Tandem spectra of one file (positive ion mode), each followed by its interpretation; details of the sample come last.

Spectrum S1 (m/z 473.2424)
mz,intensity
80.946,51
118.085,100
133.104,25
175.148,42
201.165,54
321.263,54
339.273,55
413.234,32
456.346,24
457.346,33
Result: Not annotated. It comes off at 5.4 min.

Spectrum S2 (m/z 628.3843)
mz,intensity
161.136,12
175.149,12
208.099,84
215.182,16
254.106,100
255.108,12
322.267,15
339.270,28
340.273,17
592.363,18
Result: Mass differences fit 2 H2O to 592.363. It comes off at 5.9 min.

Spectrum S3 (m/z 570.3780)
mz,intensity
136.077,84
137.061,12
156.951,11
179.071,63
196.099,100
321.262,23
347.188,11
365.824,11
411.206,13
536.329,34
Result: Composition C34H52NO6+; not identified further. This scan alone may not settle the call. Much of the strong signal is not assigned to this ion. It comes off at 5.5 min.

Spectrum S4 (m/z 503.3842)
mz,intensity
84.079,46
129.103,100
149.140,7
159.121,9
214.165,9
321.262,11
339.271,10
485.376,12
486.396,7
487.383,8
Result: Ion C30H51N2O4+, likely [M+H]+ of C30H50N2O4; structure open. Likely class: Steroids and steroid derivatives. It comes off at 5.0 min.
Assigned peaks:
  485.376 C30H49N2O3+ (loss of H2O)
  129.103 C6H13N2O+

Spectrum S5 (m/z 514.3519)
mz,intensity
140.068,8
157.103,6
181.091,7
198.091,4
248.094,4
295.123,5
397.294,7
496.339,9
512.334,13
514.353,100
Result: Tentative composition C29H49NNaO5+. This ion alone may not settle the call. It comes off at 5.9 min.

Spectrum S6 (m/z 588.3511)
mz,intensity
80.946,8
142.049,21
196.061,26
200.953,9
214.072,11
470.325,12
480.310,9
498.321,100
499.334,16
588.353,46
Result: Tentative composition C31H51NNaO8+. It comes off at 5.9 min.
Assigned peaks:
  588.353 precursor
  499.334 C30H45NO5+•
  498.321 C28H45NNaO5+ (loss of C3H6O3)
  480.310 C28H43NNaO4+
  470.325 C27H45NNaO4+
  214.072 C9H12NO5+
  196.061 C9H10NO4+
  142.049 C4H9NNaO3+

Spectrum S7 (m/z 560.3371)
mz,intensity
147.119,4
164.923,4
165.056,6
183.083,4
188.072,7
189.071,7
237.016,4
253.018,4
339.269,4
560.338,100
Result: Tentative composition C30H51NNaO5S+. This ion alone may not settle the call. It comes off at 5.9 min.

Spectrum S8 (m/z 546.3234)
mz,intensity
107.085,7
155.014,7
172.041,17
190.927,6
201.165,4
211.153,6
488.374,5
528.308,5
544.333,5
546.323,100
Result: Tentative composition C29H49NNaO5S+. Likely class: Steroids and steroid derivatives. It comes off at 5.9 min.
Assigned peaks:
  546.323 precursor
  211.153 C13H23S+
  201.165 C15H21+

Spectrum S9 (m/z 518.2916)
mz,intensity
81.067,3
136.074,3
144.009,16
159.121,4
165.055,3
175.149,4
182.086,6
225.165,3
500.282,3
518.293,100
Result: Tentative composition C27H45NNaO5S+. Likely class: Steroids and steroid derivatives. It comes off at 5.0 min.
Assigned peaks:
  518.293 precursor
  500.282 C27H43NNaO4S+ (loss of H2O)
  182.086 C6H16NO3S+
  175.149 C13H19+
  165.055 C9H9O3+
  159.121 C9H19S+
  136.074 C6H11NNaO+

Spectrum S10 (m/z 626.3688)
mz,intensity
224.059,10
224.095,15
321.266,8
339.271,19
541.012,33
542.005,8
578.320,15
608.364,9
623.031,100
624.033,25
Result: No annotation. It comes off at 5.7 min.

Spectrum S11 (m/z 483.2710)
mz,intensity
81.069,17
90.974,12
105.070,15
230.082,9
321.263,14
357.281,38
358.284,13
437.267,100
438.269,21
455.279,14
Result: Mass differences fit CO to 455.279, CH2O2 to 437.267. Low-mass fragments fit 105.070 C8H9+. It comes off at 5.4 min.

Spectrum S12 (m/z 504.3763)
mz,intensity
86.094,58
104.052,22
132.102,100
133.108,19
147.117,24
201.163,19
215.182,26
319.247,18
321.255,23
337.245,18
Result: Low-mass fragments fit 147.117 C11H15+. It comes off at 5.9 min.

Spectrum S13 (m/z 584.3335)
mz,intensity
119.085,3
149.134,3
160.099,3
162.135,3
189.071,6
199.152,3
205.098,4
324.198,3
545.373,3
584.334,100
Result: Low-mass fragments fit 149.134 C11H17+. It comes off at 5.7 min.

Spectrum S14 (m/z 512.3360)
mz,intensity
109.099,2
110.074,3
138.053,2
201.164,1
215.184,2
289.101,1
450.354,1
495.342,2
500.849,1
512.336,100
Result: Composition C29H47NNaO5+; not identified further. This ion alone may not settle the call. It comes off at 5.1 min.

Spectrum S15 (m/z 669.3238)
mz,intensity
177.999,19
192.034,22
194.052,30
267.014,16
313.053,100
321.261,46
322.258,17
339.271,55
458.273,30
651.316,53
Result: Mass differences fit H2O to 651.316. It comes off at 5.1 min.

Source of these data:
Mass spectrometer: maXis
This injection: run type: standard; method: maXis Q-ToF LC-MS/MS; material: synthetic conjugated bile acid mixture (bile acids CA, CDCA, DCA, HDCA, UDCA, muricholic acids with amino acids)
Dataset: Synthetic Conjugated Bile Acid Mixtures qtof
